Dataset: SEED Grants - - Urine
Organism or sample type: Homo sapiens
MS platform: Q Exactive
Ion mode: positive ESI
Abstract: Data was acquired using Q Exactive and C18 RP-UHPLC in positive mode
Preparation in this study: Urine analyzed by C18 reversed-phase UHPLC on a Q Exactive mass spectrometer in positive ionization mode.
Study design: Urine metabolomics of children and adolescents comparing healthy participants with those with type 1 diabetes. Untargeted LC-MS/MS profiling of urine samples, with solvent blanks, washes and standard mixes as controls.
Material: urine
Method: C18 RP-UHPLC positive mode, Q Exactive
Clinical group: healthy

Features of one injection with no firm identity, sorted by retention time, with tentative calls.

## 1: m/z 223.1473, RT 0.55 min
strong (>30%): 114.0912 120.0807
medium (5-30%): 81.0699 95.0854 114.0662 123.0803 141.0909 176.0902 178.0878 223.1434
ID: Tentative formulas, best first: C9H23N2O2S+ (score 0.57, explains 53%). Top candidate: [M+H]+ of C9H22N2O2S. Assuming C9H23N2O2S+: peaks explained: 120.0807 C8H10N+, 114.0912 C6H12NO+, 95.0854 C7H11+, 81.0699 C6H9+.

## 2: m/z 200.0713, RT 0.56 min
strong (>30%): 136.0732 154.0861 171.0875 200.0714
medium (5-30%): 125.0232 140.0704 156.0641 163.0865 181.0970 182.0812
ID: Ion formula probably C7H15NNaO2S+. Another ion of the same compound would help confirm this.

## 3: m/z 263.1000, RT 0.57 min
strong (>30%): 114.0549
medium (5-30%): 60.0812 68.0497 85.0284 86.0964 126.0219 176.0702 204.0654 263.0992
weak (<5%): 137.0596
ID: Tentative formulas, best first: C11H16N2NaO4+ (score 0.13, explains 94%). By mass alone: 114.0549 C5H8NO2+, 86.0964 C5H12N+, 85.0284 C4H5O2+, 68.0497 C4H6N+, 60.0812 C3H10N+. Commonly read as 86.0964 (leucine or isoleucine immonium), though other structures fit.

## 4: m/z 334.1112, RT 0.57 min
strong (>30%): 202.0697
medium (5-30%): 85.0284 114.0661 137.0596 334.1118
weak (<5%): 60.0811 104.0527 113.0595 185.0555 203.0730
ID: Likely formula C12H17N5O5 ([M+Na]+, ion C12H17N5NaO5+). Estimated probability 0.75.
Assigned peaks: 334.1118 precursor | 202.0697 C7H9N5NaO+ | 137.0596 C8H9O2+ | 114.0661 C4H8N3O+ | 85.0284 C4H5O2+ | 60.0811 C3H10N+
Chance of each structure for C12H17N5O5 [M+Na]+: N2,N2-Dimethylguanosine, CN(C)c1nc2c(ncn2C2OC(CO)C(O)C2O)c(=O)[nH]1, p=0.23 | not listed, p=0.77

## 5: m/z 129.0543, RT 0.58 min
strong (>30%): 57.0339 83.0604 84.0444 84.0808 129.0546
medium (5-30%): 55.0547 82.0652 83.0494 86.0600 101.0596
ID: Precursor loses CO to 101.0596, CH2O2 to 83.0494. By mass alone: 101.0596 C5H9O2+, 84.0444 C4H6NO+, 83.0604 C4H7N2+, 83.0494 C5H7O+, 57.0339 C3H5O+, 55.0547 C4H7+. Commonly read as 84.0444 (glutamate or glutamine fragment), though other structures fit.

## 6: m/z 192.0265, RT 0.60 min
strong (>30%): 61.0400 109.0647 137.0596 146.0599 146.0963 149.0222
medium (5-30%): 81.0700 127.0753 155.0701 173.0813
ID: The ion is C7H7NNaO4+. Another ion of the same compound would help confirm this. Some main peaks are unassigned, so the spectrum may be mixed.

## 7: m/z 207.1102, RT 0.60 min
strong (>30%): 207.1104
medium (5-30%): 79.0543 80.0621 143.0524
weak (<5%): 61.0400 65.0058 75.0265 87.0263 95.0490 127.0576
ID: The ion is C9H16N2NaO2+. Another ion of the same compound would help confirm this.

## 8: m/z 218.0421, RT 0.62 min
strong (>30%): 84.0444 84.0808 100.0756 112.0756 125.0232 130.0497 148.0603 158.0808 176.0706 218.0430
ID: Tentative formulas, best first: C6H13KNO5+ (score 0.08, explains 69%). By mass alone: 130.0497 C5H8NO3+, 125.0232 C6H5O3+, 84.0444 C4H6NO+. Commonly read as 84.0444 (glutamate or glutamine fragment), though other structures fit.

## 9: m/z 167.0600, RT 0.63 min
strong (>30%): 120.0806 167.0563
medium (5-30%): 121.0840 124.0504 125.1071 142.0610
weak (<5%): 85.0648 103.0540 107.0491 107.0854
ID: No confident match or formula.

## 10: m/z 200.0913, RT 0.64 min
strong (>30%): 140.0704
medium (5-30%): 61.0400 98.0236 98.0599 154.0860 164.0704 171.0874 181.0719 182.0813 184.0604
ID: Likely formula C9H13NO4 ([M+H]+, ion C9H14NO4+). Estimated probability 0.81.
Assigned peaks: 184.0604 C8H10NO4+ (loss of CH4) | 182.0813 C9H12NO3+ (loss of H2O) | 164.0704 C9H10NO2+ (loss of 2 H2O) | 154.0860 C8H12NO2+ (loss of CH2O2) | 140.0704 C7H10NO2+ (loss of C2H4O2) | 98.0599 C5H8NO+ | 98.0236 C4H4NO2+

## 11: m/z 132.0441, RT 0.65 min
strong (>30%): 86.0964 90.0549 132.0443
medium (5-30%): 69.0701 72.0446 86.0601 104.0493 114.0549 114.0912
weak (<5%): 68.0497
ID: Ion formula probably C8H6NO+. Possibly formed in the source.

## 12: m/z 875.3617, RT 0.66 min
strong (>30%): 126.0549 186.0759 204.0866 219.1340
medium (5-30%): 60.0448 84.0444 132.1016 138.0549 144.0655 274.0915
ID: Ion formula probably C34H59N4O22+. Estimated probability 0.68.
Assigned peaks: 274.0915 C11H16NO7+ | 219.1340 C9H19N2O4+ | 204.0866 C8H14NO5+ | 186.0759 C8H12NO4+ | 144.0655 C6H10NO3+ | 138.0549 C7H8NO2+ | 132.1016 C6H14NO2+ | 126.0549 C6H8NO2+ | 84.0444 C4H6NO+ | 60.0448 C2H6NO+

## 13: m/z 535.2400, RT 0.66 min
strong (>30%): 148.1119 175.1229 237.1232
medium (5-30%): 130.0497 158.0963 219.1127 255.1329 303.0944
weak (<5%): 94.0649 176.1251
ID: By mass alone: 158.0963 C11H12N+, 148.1119 C10H14N+, 130.0497 C5H8NO3+.

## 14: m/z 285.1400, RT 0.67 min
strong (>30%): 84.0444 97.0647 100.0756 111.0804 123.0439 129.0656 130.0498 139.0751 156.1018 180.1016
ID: By mass alone: 130.0498 C5H8NO3+, 129.0656 C5H9N2O2+, 111.0804 C7H11O+, 84.0444 C4H6NO+. Commonly read as 84.0444 (glutamate or glutamine fragment), though other structures fit.

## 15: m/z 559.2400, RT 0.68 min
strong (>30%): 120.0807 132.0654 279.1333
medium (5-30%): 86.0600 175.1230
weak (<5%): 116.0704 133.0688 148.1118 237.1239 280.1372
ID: By mass alone: 132.0654 C5H10NO3+, 120.0807 C8H10N+, 86.0600 C4H8NO+. Commonly read as 120.0807 (phenylalanine immonium), though other structures fit.

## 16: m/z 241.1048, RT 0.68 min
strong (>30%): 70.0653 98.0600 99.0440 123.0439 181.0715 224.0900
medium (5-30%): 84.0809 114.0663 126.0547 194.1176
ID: By mass alone: 99.0440 C5H7O2+, 98.0600 C5H8NO+, 84.0809 C5H10N+, 70.0653 C4H8N+. Commonly read as 84.0809 (lysine or pipecolate immonium), 70.0653 (proline immonium), though other structures fit.

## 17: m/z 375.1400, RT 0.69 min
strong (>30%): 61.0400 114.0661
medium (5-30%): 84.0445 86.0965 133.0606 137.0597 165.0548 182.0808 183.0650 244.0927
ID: Ion formula probably C15H23N2O9+. Another ion of the same compound would help confirm this. Estimated probability 0.76.
Assigned peaks: 183.0650 C9H11O4+ | 182.0808 C9H12NO3+ | 165.0548 C9H9O3+ | 137.0597 C8H9O2+ | 133.0606 C4H9N2O3+ | 86.0965 C5H12N+ | 84.0445 C4H6NO+

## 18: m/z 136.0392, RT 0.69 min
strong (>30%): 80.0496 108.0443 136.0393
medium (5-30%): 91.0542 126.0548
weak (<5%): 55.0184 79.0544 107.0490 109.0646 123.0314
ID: Tentatively 5-Aminosalicylic acid, Nc1ccc(O)c(C(=O)O)c1 (C7H7NO3, [M+H-H2O]+). Likely class: Benzene and substituted derivatives. Estimated probability 0.65.
Assigned peaks: 136.0393 precursor | 108.0443 C6H6NO+ (loss of CO) | 80.0496 C5H6N+ (loss of C2O2)
Chance of each structure for C7H7NO3 [M+H-H2O]+: 5-Aminosalicylic acid, Nc1ccc(O)c(C(=O)O)c1, p=0.65 | 3-Hydroxyanthranilic acid, Nc1c(O)cccc1C(=O)O, p=0.06 | 3-aminosalicylic acid, Nc1cccc(C(=O)O)c1O, p=0.04 | not listed, p=0.25

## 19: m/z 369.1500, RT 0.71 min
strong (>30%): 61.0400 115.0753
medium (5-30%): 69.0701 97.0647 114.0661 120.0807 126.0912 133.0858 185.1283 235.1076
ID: By mass alone: 133.0858 C6H13O3+, 126.0912 C7H12NO+, 120.0807 C8H10N+, 115.0753 C6H11O2+, 114.0661 C4H8N3O+, 97.0647 C6H9O+, 69.0701 C5H9+. Commonly read as 133.0858 (polyethylene glycol unit), 120.0807 (phenylalanine immonium), though other structures fit.

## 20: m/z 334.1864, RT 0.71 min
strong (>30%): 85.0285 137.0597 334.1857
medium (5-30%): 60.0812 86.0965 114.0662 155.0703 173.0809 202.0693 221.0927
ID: Likely the lipid CAR 8:1;O3 (C15H27NO7, [M+H]+). Estimated probability 0.77.
Assigned peaks: 334.1857 precursor | 173.0809 C8H13O4+ | 155.0703 C8H11O3+ | 137.0597 C8H9O2+ | 86.0965 C5H12N+ | 85.0285 C4H5O2+ | 60.0812 C3H10N+

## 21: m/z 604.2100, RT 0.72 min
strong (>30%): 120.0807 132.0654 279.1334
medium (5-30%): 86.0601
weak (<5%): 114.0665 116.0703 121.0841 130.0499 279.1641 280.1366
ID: By mass alone: 132.0654 C5H10NO3+, 120.0807 C8H10N+, 86.0601 C4H8NO+. Commonly read as 120.0807 (phenylalanine immonium), though other structures fit.

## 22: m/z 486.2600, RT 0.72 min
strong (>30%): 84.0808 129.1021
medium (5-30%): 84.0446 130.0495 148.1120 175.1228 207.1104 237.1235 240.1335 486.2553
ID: By mass alone: 148.1120 C10H14N+, 130.0495 C5H8NO3+, 129.1021 C6H13N2O+, 84.0808 C5H10N+, 84.0446 C4H6NO+. Commonly read as 84.0808 (lysine or pipecolate immonium), though other structures fit.

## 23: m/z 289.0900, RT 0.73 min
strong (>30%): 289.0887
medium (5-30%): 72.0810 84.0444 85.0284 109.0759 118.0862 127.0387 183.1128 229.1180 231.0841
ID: By mass alone: 118.0862 C5H12NO2+, 109.0759 C6H9N2+, 85.0284 C4H5O2+, 84.0444 C4H6NO+, 72.0810 C4H10N+. Commonly read as 84.0444 (glutamate or glutamine fragment), though other structures fit.

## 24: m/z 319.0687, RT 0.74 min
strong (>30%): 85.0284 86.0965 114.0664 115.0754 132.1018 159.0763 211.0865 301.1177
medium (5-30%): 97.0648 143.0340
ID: Likely formula C13H16N2O5 ([M+K]+, ion C13H16KN2O5+). Likely class: Carboxylic acids and derivatives. Another ion of the same compound would help confirm this. Estimated probability 0.89.
Assigned peaks: 211.0865 C13H11N2O+ | 159.0763 C6H11N2O3+ | 143.0340 C6H7O4+ | 115.0754 C6H11O2+ | 97.0648 C6H9O+ | 86.0965 C5H12N+ | 85.0284 C4H5O2+

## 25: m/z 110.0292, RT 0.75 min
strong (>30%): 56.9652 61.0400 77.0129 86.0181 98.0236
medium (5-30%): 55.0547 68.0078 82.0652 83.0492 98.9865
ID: Unknown.

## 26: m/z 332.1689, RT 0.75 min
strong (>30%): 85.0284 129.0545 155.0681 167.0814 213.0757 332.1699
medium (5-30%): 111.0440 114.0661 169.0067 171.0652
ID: Likely formula C15H25NO7 ([M+H]+, ion C15H26NO7+). Estimated probability 0.80.
Assigned peaks: 332.1699 precursor | 213.0757 C10H13O5+ | 171.0652 C8H11O4+ | 129.0545 C6H9O3+ | 111.0440 C6H7O2+ | 85.0284 C4H5O2+

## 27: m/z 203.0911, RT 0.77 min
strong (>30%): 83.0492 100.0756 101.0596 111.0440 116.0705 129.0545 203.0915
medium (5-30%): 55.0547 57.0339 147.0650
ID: Precursor loses C6H10O4 to 57.0339. By mass alone: 129.0545 C6H9O3+, 111.0440 C6H7O2+, 101.0596 C5H9O2+, 100.0756 C5H10NO+, 83.0492 C5H7O+, 57.0339 C3H5O+, 55.0547 C4H7+.

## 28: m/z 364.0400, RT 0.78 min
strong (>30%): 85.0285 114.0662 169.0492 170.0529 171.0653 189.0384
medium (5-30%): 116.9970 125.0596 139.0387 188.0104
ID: By mass alone: 125.0596 C7H9O2+, 114.0662 C4H8N3O+, 85.0285 C4H5O2+.

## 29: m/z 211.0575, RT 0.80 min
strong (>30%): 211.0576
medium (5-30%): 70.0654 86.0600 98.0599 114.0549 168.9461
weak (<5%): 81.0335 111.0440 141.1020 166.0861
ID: By mass alone: 111.0440 C6H7O2+, 81.0335 C5H5O+.

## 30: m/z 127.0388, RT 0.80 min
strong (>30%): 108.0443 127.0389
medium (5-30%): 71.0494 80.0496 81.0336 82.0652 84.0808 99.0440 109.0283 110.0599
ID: Precursor loses H2O to 109.0283, CO to 99.0440, CH2O2 to 81.0336. By mass alone: 109.0283 C6H5O2+, 99.0440 C5H7O2+, 81.0336 C5H5O+, 71.0494 C4H7O+.

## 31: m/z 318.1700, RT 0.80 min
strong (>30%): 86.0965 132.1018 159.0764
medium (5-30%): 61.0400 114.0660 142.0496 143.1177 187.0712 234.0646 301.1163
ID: The ion is C18H24NO4+. This scan alone may not settle the call. Some main peaks are unassigned, so the spectrum may be mixed.

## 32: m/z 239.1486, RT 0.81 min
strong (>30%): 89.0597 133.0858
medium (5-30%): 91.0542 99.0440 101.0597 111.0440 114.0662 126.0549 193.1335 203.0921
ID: Tentatively pentaethylene glycol, OCCOCCOCCOCCOCCO or a related isomer (C10H22O6, [M+H]+). Estimated probability 0.58.
Assigned peaks: 133.0858 C6H13O3+ | 111.0440 C6H7O2+ | 101.0597 C5H9O2+ | 99.0440 C5H7O2+ | 91.0542 C7H7+ | 89.0597 C4H9O2+
Chance of each structure for C10H22O6 [M+H]+: pentaethylene glycol, OCCOCCOCCOCCOCCO, p=0.50 | not listed, p=0.50

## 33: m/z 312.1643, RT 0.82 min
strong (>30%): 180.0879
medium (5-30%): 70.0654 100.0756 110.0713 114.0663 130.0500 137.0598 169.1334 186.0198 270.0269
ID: Ion formula probably C12H26NO8+. The call may need more than this one scan.

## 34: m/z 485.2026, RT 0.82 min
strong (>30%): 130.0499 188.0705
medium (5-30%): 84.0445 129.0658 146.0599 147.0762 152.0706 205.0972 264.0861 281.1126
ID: Likely formula C24H28N4O7 ([M+H]+, ion C24H29N4O7+). Likely class: Carboxylic acids and derivatives. Estimated probability 0.75.
Assigned peaks: 281.1126 C13H17N2O5+ | 264.0861 C13H14NO5+ | 205.0972 C11H13N2O2+ | 188.0705 C11H10NO2+ | 152.0706 C8H10NO2+ | 147.0762 C5H11N2O3+ | 146.0599 C9H8NO+ | 130.0499 C5H8NO3+ | 129.0658 C5H9N2O2+ | 84.0445 C4H6NO+
